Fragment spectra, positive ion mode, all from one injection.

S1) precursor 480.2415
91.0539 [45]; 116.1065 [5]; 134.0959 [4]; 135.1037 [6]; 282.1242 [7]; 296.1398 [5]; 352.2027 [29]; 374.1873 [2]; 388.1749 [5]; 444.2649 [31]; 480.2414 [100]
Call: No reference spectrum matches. No formula scored well. Mass differences fit HCl to 444.2649. By mass alone: 134.0959 C9H12N+, 91.0539 C7H7+. Often a marker: 91.0539 (benzyl or tropylium); isomers are possible. It comes off at 5.1 min.

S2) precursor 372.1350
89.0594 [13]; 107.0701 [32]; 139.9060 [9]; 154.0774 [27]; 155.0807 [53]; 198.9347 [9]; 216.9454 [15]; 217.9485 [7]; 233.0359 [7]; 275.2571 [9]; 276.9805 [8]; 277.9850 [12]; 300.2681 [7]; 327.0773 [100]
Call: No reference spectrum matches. No formula scored well. Mass differences fit C2H7N to 327.0773. By mass alone: 107.0701 C4H11O3+, 89.0594 C4H9O2+. It comes off at 5.1 min.

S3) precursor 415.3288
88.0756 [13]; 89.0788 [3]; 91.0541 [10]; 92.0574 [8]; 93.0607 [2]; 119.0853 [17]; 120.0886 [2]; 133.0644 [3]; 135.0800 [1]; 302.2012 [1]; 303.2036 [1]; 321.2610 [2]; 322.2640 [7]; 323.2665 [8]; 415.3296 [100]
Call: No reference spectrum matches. Formula candidates: C26H43N2O2+ (score 0.16, explains 69%). By mass alone: 119.0853 C9H11+, 91.0541 C7H7+, 88.0756 C4H10NO+. Often a marker: 91.0541 (benzyl or tropylium); isomers are possible. It comes off at 5.1 min.

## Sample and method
Sample origin: Homo sapiens
Mass spectrometer: Q Exactive
Preparation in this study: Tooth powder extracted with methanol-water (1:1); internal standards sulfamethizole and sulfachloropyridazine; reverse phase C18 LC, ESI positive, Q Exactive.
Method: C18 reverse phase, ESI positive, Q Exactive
Extract: methanol-water (1:1)
Material: tooth powder
Clinical group: no disease reported
Study: phase2 1000 teeth
Accession: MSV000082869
